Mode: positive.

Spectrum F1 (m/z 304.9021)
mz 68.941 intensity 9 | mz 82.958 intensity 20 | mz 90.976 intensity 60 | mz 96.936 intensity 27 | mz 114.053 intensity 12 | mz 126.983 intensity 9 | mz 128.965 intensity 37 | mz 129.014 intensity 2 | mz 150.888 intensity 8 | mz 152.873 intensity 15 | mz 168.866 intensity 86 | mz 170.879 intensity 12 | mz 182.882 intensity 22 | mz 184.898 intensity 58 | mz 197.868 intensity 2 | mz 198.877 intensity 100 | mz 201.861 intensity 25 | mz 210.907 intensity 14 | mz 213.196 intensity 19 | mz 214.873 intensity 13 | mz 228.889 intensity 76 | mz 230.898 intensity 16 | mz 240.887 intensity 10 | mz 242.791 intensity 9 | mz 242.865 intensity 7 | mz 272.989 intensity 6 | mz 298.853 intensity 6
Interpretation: Reads as inorganic or metal-containing ion. (p = 0.80).

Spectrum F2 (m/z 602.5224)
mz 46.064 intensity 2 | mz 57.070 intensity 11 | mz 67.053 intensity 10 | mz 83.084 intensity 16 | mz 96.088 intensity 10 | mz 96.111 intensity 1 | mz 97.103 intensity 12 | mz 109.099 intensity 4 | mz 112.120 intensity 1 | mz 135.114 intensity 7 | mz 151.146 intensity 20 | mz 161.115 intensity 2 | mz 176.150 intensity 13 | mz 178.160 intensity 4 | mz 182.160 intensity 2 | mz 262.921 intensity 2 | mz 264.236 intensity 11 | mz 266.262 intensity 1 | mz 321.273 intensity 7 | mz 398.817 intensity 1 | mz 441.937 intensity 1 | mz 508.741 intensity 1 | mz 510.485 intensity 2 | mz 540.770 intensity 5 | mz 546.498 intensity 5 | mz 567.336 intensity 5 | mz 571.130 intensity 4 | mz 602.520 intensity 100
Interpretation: Small ions: 83.084 C6H11+, 57.070 C4H9+, 46.064 C2H8N+. Formula: undetermined. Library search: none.

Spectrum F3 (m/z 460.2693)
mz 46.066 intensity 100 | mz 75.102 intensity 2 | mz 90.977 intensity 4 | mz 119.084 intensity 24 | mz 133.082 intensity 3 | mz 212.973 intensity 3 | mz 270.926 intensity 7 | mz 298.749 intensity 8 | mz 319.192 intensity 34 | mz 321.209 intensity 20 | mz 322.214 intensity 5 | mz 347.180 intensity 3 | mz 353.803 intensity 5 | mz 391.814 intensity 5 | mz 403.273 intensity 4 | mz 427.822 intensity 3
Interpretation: Small ions: 46.066 C2H8N+. Formula candidates: C26H38NO6+ (54% of fragment height). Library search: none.

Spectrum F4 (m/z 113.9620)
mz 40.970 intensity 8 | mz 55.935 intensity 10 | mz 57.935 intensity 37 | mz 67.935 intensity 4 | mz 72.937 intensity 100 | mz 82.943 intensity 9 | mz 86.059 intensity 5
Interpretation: Reads as inorganic or metal-containing ion. (p = 0.80).

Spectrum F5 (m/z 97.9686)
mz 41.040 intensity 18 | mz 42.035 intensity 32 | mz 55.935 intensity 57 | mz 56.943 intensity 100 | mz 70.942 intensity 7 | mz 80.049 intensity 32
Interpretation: Reads as inorganic or metal-containing ion. (p = 0.80).

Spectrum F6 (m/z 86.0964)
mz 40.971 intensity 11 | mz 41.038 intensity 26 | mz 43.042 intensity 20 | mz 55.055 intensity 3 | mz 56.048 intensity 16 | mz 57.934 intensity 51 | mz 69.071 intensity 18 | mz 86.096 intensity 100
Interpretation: Ion formula C5H12N+; adduct and structure open. Possibly formed in the source. (p = 1.00).
Peaks:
  41.038: C3H5+
  55.055: C4H7+
  56.048: C3H6N+
  69.071: C5H9+
  86.096: precursor

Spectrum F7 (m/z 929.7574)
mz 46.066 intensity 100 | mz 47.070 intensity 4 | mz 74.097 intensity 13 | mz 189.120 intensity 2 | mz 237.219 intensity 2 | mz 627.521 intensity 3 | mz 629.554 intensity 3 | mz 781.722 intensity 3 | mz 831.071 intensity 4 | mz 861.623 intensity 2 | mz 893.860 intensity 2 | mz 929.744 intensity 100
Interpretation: Small ions: 74.097 C4H12N+, 46.066 C2H8N+. Formula: undetermined. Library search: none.

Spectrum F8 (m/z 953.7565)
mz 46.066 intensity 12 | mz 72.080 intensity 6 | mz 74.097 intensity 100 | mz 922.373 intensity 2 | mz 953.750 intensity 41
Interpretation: Small ions: 74.097 C4H12N+, 72.080 C4H10N+, 46.066 C2H8N+. Formula: undetermined. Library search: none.

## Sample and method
Organism: Homo sapiens
MS platform: 6545 Q-TOF LC/MS
Project: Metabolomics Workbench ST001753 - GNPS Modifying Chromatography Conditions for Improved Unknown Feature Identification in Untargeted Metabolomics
Keywords: GNPS
Accession: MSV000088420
